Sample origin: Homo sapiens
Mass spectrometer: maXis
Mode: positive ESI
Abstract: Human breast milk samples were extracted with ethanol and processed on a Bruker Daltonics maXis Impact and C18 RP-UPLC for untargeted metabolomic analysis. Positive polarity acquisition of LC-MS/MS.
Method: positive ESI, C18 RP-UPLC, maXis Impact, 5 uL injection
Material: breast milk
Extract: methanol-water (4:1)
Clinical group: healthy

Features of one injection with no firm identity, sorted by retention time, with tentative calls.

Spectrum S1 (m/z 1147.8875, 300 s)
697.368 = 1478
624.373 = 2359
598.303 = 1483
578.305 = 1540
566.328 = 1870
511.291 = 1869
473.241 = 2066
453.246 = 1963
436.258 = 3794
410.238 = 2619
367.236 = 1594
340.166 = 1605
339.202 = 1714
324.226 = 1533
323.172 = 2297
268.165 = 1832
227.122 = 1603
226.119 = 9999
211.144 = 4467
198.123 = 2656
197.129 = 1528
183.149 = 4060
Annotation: No formula scored well. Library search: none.

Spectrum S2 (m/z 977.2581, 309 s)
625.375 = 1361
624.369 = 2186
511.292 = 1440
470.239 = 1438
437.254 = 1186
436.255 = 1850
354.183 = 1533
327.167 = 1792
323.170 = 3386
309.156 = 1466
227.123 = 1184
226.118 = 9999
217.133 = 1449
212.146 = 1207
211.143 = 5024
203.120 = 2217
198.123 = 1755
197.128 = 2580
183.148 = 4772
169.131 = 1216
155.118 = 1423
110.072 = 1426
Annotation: Fragments with one fitting formula: 155.118 C8H15N2O+. No formula scored well. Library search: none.

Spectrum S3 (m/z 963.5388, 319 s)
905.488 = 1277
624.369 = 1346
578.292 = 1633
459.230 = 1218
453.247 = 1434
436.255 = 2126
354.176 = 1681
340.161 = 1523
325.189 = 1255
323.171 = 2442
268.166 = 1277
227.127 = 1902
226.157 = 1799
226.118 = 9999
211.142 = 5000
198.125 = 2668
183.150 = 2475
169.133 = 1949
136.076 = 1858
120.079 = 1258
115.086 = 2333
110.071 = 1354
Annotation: Fragments with one fitting formula: 115.086 C5H11N2O+, 110.071 C5H8N3+. No formula scored well. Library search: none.

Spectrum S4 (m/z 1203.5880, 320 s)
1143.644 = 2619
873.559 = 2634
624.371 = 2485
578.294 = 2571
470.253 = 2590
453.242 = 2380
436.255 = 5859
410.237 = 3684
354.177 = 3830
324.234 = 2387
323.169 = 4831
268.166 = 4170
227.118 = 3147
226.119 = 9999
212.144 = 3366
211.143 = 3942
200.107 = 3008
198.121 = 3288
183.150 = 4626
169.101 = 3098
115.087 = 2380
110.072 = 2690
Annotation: Fragments with one fitting formula: 169.101 C13H13+, 115.087 C5H11N2O+. No formula scored well. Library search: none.

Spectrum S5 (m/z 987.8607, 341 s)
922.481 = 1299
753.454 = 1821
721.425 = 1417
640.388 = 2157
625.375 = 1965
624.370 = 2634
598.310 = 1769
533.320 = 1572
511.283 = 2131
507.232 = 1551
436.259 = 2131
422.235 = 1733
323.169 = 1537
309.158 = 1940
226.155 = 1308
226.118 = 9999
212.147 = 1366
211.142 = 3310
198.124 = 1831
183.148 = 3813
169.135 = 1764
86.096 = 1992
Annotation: Fragments with one fitting formula: 86.096 C5H12N+. Commonly read as 86.096 (leucine or isoleucine immonium), though other structures fit. No formula scored well. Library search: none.

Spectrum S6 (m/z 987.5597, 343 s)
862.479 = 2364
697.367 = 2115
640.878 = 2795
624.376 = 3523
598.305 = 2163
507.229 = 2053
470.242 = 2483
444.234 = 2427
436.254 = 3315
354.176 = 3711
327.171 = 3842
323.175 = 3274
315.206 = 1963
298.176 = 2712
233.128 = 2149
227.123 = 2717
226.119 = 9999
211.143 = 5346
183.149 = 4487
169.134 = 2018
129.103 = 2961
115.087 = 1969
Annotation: Fragments with one fitting formula: 169.134 C9H17N2O+, 129.103 C6H13N2O+, 115.087 C5H11N2O+. No formula scored well. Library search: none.

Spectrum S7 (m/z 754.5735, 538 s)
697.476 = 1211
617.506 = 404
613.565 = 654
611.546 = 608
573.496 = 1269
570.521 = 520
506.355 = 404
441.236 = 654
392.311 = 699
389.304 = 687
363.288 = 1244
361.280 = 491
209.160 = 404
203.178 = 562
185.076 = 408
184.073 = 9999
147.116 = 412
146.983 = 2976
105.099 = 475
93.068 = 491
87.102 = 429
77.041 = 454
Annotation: Ion formula probably C43H81NO7P+.
Fragment ions: 617.506 C39H70O3P+; 389.304 C25H41O3+; 363.288 C23H39O3+; 203.178 C15H23+; 184.073 C5H15NO4P+; 147.116 C11H15+
